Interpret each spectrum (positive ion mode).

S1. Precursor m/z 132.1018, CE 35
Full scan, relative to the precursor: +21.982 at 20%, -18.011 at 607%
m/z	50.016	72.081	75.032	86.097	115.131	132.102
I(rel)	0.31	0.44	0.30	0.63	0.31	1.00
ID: Likely formula C6H13NO2 ([M+H]+, ion C6H14NO2+). Class: Carboxylic acids and derivatives. Retention time: 1061 s.
Candidates for C6H13NO2 [M+H]+, with the chance of each: 3-Aminocaproic acid, CCCC(N)CC(=O)O: 6%; Isoleucine, CCC(C)C(N)C(=O)O: 4%; Leucine, CC(C)CC(N)C(=O)O: 4%; Norleucine, CCCCC(N)C(=O)O: 4%; other: 82%
Fragment ions: 50.016 C4H2+•; 72.081 C4H10N+ (loss of C2H4O2); 86.097 C5H12N+ (loss of CH2O2); 132.102 C6H14NO2+ (precursor)

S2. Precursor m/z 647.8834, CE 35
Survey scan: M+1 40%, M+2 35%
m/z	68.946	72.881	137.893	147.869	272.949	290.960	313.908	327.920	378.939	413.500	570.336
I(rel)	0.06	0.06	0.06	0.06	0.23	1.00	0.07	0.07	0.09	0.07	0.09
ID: Reads as inorganic or metal-containing ion. Retention time: 1069 s.

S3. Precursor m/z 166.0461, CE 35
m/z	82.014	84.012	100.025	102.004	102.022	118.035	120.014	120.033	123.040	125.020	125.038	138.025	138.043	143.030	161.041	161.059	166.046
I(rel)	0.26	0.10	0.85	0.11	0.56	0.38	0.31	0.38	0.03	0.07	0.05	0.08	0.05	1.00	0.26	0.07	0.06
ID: Probably not a sample metabolite as such: magnesium adduct ion, MgC5H8N3O2+. The spectrum may be mixed. Retention time: 1073 s.

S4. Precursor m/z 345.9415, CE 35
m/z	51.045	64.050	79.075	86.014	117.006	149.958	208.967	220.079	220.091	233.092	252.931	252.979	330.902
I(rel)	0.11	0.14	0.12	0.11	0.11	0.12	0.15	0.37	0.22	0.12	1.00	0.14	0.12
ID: Reads as inorganic or metal-containing ion. A better scan would help confirm this. Retention time: 1089 s.

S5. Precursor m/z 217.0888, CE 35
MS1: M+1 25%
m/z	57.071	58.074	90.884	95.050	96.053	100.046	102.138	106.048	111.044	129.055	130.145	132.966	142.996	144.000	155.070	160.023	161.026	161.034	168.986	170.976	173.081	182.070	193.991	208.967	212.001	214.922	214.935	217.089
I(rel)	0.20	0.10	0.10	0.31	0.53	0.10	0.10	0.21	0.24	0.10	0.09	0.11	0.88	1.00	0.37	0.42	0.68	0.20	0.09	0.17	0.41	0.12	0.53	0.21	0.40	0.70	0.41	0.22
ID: Mass differences fit C4H8 to 161.026. Fragments with one fitting formula: 155.070 C8H11O3+, 129.055 C6H9O3+, 111.044 C6H7O2+, 95.050 C6H7O+. Retention time: 1091 s.

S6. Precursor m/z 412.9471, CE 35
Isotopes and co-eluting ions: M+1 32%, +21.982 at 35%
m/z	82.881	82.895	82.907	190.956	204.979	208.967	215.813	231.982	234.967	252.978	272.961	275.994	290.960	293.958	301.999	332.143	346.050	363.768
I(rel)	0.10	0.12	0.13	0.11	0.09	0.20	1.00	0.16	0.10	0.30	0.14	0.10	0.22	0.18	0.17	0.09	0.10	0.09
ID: Reads as inorganic or metal-containing ion. Retention time: 1091 s.

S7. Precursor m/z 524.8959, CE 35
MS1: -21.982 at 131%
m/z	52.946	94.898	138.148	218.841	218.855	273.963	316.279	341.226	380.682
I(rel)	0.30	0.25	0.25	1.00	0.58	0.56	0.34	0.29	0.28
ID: Reads as inorganic or metal-containing ion. Retention time: 1102 s.

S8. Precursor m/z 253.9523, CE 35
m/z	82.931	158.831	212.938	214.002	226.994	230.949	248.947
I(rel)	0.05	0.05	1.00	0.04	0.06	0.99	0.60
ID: Reads as inorganic or metal-containing ion. Retention time: 1108 s.

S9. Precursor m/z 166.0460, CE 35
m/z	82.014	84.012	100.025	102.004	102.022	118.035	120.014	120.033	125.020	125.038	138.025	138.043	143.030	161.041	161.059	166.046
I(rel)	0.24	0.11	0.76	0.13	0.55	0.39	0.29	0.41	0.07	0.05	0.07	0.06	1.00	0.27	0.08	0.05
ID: Probably not a sample metabolite as such: magnesium adduct ion, MgC5H8N3O2+. The spectrum may be mixed. Retention time: 1110 s.

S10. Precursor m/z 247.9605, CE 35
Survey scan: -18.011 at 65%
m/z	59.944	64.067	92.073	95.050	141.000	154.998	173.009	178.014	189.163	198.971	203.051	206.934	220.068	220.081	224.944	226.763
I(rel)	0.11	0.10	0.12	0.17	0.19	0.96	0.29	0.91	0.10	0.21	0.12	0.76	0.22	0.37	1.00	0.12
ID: Reads as inorganic or metal-containing ion. A better scan would help confirm this. Retention time: 1118 s.

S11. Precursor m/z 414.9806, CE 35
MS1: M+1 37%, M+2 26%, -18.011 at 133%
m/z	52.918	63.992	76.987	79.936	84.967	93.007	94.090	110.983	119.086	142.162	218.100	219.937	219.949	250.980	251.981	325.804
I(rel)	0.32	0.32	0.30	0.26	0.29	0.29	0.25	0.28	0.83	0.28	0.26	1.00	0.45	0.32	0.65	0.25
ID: Reads as inorganic or metal-containing ion. Retention time: 1124 s.

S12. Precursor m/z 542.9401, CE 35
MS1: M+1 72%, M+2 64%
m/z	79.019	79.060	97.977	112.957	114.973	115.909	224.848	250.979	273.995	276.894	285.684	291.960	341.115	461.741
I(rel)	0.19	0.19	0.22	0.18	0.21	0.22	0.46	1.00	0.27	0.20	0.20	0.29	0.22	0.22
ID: Reads as inorganic or metal-containing ion. Retention time: 1132 s.

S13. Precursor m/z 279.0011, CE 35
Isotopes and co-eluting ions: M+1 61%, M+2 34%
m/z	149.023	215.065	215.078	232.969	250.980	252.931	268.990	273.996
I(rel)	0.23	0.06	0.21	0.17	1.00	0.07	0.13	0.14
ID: Reads as inorganic or metal-containing ion. Retention time: 1134 s.

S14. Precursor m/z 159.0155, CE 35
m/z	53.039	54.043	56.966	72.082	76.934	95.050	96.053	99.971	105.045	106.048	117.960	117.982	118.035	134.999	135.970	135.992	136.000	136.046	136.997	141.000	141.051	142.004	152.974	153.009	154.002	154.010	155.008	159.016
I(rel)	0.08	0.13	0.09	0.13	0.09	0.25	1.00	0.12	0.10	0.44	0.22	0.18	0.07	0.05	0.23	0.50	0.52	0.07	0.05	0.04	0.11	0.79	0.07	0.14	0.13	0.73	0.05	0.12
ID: Not annotated. The spectrum may be mixed. Retention time: 1135 s.

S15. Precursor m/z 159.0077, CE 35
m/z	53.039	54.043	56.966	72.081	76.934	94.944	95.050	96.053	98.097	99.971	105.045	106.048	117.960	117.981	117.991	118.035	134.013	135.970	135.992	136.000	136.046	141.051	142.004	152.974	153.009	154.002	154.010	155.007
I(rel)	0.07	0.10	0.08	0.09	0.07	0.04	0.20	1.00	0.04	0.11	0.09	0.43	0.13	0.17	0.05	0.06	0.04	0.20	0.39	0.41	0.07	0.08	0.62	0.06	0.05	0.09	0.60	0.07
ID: Unknown. The spectrum may be mixed. Retention time: 1144 s.

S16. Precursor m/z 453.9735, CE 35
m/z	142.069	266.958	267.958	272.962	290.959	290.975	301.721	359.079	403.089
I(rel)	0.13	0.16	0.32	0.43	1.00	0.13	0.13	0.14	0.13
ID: Reads as inorganic or metal-containing ion. Retention time: 1145 s.

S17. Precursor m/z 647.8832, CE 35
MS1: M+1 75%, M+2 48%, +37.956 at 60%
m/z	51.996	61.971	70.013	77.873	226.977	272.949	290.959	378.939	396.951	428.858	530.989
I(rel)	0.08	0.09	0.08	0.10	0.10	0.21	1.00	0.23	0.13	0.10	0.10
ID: Reads as inorganic or metal-containing ion. Retention time: 1155 s.

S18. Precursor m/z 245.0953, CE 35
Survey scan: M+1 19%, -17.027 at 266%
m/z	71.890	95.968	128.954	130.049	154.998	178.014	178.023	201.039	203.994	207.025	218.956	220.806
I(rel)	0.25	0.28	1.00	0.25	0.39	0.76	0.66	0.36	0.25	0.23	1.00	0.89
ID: Composition C10H17N2O3S+; not identified further. This ion alone may not settle the call. Some main peaks are unassigned, so the spectrum may be mixed. Retention time: 1177 s.

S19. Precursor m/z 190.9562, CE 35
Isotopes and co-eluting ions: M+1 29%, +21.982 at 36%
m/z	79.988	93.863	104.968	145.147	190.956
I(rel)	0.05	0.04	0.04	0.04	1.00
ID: Reads as inorganic or metal-containing ion. Retention time: 1178 s.

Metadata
Instrument: Q Exactive
Material: standard mix of compounds in water
Run type: standard
Method: HILIC positive mode DDA
Run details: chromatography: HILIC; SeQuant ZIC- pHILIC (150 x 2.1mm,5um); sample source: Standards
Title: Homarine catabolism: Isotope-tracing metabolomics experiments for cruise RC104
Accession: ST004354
